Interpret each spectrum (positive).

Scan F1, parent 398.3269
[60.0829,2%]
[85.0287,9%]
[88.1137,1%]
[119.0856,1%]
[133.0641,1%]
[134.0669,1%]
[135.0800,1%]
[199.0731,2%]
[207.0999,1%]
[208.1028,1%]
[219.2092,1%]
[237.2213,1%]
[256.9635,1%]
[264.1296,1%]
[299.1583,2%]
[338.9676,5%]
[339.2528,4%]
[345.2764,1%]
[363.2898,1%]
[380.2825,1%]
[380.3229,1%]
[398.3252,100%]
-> Tentative composition C23H44NO4+. Likely class: Fatty Acyls. Estimated probability 0.80. Eluted at 71 s.
Peak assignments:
  m/z 85.0287 C4H5O2+
  m/z 119.0856 C9H11+
  m/z 133.0641 C9H9O+
  m/z 135.0800 C9H11O+
  m/z 207.0999 C12H15O3+
  m/z 219.2092 C16H27+
  m/z 237.2213 C16H29O+
  m/z 339.2528 C20H35O4+ loss of C3H9N
  m/z 345.2764 C23H37O2+ loss of 2 H2O + NH3
  m/z 363.2898 C23H39O3+ loss of H2O + NH3
  m/z 398.3252 C23H44NO4+ precursor

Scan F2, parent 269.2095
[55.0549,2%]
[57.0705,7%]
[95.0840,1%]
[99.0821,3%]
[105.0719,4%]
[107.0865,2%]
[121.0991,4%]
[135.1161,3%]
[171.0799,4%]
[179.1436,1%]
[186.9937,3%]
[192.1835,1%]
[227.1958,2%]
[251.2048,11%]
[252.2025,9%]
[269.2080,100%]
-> Tentative composition C14H30NaO3+. This ion alone may not settle the call. Eluted at 76 s.

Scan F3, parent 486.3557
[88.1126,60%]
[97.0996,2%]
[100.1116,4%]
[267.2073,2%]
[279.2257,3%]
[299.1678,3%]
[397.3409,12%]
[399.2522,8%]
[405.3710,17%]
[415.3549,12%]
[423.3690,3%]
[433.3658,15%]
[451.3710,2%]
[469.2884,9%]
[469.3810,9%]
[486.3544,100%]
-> Small ions: 100.1116 C6H14N+, 88.1126 C5H14N+. No confident formula. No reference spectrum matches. Eluted at 76 s.

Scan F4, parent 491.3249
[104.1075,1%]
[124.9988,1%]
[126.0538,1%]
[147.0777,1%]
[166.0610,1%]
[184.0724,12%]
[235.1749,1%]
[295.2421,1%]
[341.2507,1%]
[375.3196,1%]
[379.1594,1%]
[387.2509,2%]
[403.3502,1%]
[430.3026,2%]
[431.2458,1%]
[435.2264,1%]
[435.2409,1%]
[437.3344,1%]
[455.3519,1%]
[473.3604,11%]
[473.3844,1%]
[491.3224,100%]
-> Tentatively the lipid SM 19:2;O2 (C24H47N2O6P, [M+H]+). Eluted at 77 s.

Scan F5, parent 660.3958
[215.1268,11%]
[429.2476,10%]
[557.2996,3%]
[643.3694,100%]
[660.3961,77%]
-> [M+NH4]+ of C33H54O12; best candidate, uncertain: CC1(C)COC(=O)CCCCC(=O)OCC(C)(C)COC(=O)CCCCC(=O)OCC(C)(C)COC(=O)CCCCC(=O)OC1. Estimated probability 0.55. Eluted at 77 s.
Structure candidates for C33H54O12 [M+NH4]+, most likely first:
  0.55 CC1(C)COC(=O)CCCCC(=O)OCC(C)(C)COC(=O)CCCCC(=O)OCC(C)(C)COC(=O)CCCCC(=O)OC1
  0.03 CC1CCOC(=O)CCCCC(=O)OCC(C)(C)COC(=O)CCCCC(=O)OCC(C)(C)COC(=O)CCCCC(=O)OC1 (in silico)
  0.42 none of these
Peak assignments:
  m/z 215.1268 C11H19O4+
  m/z 429.2476 C22H37O8+
  m/z 643.3694 C33H55O12+ loss of NH3
  m/z 660.3961 C33H58NO12+ precursor

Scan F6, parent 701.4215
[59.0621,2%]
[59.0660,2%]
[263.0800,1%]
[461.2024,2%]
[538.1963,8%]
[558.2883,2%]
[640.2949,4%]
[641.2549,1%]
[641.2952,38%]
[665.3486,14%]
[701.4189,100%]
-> Composition C35H61N2O12+; not identified further. This ion alone may not settle the call. Eluted at 78 s.

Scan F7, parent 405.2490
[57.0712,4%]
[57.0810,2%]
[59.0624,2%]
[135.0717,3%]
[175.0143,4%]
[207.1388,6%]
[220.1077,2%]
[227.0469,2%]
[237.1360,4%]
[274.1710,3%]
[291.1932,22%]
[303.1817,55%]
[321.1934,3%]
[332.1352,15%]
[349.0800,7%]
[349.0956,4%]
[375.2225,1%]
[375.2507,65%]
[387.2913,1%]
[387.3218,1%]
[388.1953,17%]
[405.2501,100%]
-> Likely formula C21H32N4O4 ([M+H]+, ion C21H33N4O4+). Eluted at 78 s.

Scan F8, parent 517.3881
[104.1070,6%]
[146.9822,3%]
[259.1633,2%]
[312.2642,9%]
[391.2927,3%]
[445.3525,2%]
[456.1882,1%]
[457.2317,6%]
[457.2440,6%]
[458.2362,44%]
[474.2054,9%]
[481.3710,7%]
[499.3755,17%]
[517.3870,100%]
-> Losses from the precursor: H2O to 499.3755. Small ions: 104.1070 C5H14NO+. No confident formula. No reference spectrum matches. Eluted at 78 s.

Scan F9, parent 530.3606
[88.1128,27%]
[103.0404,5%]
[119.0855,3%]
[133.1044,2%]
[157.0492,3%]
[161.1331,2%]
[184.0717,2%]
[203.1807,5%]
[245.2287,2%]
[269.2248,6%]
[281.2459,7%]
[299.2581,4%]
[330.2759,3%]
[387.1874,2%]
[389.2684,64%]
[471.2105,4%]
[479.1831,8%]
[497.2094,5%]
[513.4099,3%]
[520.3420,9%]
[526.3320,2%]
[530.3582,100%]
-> Small ions: 88.1128 C5H14N+. Tentative formulas, best first: C26H54NNaO6P+ 0.09. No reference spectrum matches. Eluted at 79 s.

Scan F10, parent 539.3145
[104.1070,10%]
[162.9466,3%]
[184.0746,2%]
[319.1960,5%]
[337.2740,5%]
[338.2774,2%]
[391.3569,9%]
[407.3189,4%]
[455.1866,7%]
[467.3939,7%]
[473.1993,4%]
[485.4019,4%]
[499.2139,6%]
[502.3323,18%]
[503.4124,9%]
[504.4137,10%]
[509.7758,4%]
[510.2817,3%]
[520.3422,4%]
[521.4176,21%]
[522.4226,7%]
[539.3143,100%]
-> Small ions: 104.1070 C5H14NO+. Possible markers: 104.1070 (choline). No confident formula. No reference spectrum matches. Eluted at 79 s.

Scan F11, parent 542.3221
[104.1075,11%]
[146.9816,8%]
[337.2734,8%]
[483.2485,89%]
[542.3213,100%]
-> Likely formula C26H50NO7P ([M+Na]+, ion C26H50NNaO7P+). Likely class: Glycerophospholipids. Estimated probability 0.97. Eluted at 79 s.
Peak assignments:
  m/z 104.1075 C5H14NO+
  m/z 146.9816 C2H5NaO4P+
  m/z 337.2734 C21H37O3+
  m/z 483.2485 C23H41NaO7P+ loss of C3H9N
  m/z 542.3213 C26H50NNaO7P+ precursor

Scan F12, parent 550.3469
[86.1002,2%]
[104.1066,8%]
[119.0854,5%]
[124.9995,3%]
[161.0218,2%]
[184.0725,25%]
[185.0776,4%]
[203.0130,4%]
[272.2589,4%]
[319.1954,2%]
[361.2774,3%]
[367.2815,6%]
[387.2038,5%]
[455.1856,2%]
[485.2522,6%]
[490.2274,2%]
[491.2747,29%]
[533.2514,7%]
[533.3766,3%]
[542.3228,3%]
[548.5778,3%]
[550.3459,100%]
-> Losses from the precursor: C3H9N to 491.2747. Small ions: 119.0854 C9H11+, 104.1066 C5H14NO+. Possible markers: 104.1066 (choline). No confident formula. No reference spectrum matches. Eluted at 79 s.

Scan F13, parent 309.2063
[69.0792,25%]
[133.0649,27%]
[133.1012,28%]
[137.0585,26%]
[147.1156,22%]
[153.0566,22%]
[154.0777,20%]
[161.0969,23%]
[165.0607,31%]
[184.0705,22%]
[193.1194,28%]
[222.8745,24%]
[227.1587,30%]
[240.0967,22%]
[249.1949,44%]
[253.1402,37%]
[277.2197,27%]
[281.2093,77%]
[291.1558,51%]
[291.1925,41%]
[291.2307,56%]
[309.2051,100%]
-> Composition C18H29O4+; not identified further. Eluted at 81 s.

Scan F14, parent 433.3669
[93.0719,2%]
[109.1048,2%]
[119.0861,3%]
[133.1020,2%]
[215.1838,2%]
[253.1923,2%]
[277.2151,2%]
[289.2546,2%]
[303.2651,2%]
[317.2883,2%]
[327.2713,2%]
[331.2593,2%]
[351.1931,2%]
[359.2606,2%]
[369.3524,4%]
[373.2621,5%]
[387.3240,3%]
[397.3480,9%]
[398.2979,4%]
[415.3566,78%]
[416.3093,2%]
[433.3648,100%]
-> Likely formula C28H48O3 ([M+H]+, ion C28H49O3+). Estimated probability 0.76. Eluted at 91 s.
Structure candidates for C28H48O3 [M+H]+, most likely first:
  0.16 CCC1CC(=O)C(C)(CCC(=O)O)C2CCC3(C)C(C(C)CCCC(C)C)CCC3C12
  0.11 CC(C)C(C)CCC(C)C1CCC2C3CC(=O)C4CC(O)C(O)CC4(C)C3CCC12C
  0.04 CC(CCCC(C)(C)C)C1CCC2C3CC(=O)C4CC(O)C(O)CC4(C)C3CCC12C
  0.69 none of these
Peak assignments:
  m/z 369.3524 C27H45+ loss of CH2O2 + H2O
  m/z 397.3480 C28H45O+ loss of 2 H2O
  m/z 415.3566 C28H47O2+ loss of H2O
  m/z 433.3648 C28H49O3+ precursor

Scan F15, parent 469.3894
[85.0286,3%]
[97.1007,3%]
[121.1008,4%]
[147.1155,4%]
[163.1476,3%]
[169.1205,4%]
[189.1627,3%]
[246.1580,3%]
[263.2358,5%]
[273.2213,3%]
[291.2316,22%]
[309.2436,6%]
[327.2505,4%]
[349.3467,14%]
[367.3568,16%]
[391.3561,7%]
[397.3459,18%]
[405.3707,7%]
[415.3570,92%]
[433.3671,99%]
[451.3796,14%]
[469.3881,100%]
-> Likely formula C28H52O5 ([M+H]+, ion C28H53O5+). Estimated probability 0.86. Eluted at 94 s.
Peak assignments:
  m/z 147.1155 C11H15+
  m/z 263.2358 C18H31O+
  m/z 309.2436 C19H33O3+
  m/z 349.3467 C24H45O+
  m/z 367.3568 C24H47O2+
  m/z 391.3561 C26H47O2+ loss of C2H6O3
  m/z 397.3459 C28H45O+ loss of H8O4
  m/z 405.3707 C27H49O2+ loss of CH2O2 + H2O
  m/z 415.3570 C28H47O2+ loss of 3 H2O
  m/z 433.3671 C28H49O3+ loss of 2 H2O
  m/z 451.3796 C28H51O4+ loss of H2O
  m/z 469.3881 C28H53O5+ precursor

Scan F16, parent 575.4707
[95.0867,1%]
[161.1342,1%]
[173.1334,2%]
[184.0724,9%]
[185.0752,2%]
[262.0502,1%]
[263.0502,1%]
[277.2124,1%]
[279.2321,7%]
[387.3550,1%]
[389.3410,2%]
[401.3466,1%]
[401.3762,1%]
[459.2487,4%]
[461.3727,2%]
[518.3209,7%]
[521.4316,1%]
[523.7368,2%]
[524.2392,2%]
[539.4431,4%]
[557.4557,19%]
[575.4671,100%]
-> Losses from the precursor: H2O to 557.4557. Small ions: 173.1334 C13H17+. No confident formula. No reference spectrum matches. Eluted at 95 s.

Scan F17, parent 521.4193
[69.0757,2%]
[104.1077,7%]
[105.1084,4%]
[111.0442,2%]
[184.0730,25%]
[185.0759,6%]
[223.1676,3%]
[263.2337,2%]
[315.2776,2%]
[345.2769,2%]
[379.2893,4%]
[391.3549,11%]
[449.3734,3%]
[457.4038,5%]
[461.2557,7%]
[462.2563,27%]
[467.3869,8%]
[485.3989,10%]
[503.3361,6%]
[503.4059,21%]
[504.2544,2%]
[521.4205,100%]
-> Losses from the precursor: H2O to 503.4059, 2 H2O to 485.3989, 3 H2O to 467.3869, CH2O2 + H2O to 457.4038. Small ions: 104.1077 C5H14NO+. Possible markers: 104.1077 (choline). No confident formula. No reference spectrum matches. Eluted at 97 s.

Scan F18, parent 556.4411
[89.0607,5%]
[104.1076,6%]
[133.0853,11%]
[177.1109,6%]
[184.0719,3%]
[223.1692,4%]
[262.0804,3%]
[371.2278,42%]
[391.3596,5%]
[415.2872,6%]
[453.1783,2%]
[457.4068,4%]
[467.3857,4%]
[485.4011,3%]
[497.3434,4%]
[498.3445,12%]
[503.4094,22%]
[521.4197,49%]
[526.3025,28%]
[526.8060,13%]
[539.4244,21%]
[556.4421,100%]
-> Composition C28H62NO9+; not identified further. A better scan would help confirm this. Eluted at 97 s.

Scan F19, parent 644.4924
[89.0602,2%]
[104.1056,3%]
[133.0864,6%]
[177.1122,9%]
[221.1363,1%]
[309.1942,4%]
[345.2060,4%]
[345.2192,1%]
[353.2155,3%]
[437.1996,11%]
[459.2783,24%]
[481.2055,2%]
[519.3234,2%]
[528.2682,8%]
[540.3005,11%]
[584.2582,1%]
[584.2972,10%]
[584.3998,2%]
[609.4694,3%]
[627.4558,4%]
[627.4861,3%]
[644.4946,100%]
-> Small ions: 133.0864 C6H13O3+, 104.1056 C5H14NO+, 89.0602 C4H9O2+. Possible markers: 133.0864 (polyethylene glycol unit). No confident formula. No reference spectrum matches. Eluted at 98 s.

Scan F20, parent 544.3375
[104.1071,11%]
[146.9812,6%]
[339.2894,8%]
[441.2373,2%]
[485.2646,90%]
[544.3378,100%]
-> Probably LPC 18:1, C26H52NO7P, as [M+Na]+. This ion alone may not settle the call. Estimated probability 0.89. Eluted at 108 s.
Peak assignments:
  m/z 104.1071 C5H14NO+
  m/z 146.9812 C2H5NaO4P+
  m/z 339.2894 C21H39O3+
  m/z 485.2646 C23H43NaO7P+ loss of C3H9N
  m/z 544.3378 C26H52NNaO7P+ precursor

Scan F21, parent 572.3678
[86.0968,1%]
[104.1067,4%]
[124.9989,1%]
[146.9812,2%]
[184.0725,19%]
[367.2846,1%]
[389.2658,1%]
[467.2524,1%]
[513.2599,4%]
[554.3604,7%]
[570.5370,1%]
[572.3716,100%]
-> Tentative composition C30H55NO7P+. Likely class: Glycerophospholipids. Estimated probability 0.65. Eluted at 111 s.
Peak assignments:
  m/z 104.1067 C5H14NO+
  m/z 184.0725 C5H15NO4P+
  m/z 367.2846 C22H39O4+
  m/z 554.3604 C30H53NO6P+ loss of H2O
  m/z 572.3716 C30H55NO7P+ precursor

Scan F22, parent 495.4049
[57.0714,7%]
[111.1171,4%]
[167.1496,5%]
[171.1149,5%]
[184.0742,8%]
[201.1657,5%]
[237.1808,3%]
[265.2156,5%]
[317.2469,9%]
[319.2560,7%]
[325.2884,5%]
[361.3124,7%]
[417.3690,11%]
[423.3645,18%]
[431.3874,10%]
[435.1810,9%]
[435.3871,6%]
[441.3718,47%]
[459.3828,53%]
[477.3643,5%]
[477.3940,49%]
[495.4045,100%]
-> Losses from the precursor: H2O to 477.3940, 2 H2O to 459.3828, 3 H2O to 441.3718, CH2O2 + H2O to 431.3874. Small ions: 111.1171 C8H15+. No confident formula. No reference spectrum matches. Eluted at 112 s.

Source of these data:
Organism or sample type: Homo sapiens
Preparation in this study: Serum lipid extraction.
Study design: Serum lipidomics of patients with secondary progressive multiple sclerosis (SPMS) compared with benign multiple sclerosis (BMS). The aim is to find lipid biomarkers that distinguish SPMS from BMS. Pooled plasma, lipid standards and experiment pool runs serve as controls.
Clinical group: benign multiple sclerosis
Material: serum
Method: LC-QTOF positive mode
Project: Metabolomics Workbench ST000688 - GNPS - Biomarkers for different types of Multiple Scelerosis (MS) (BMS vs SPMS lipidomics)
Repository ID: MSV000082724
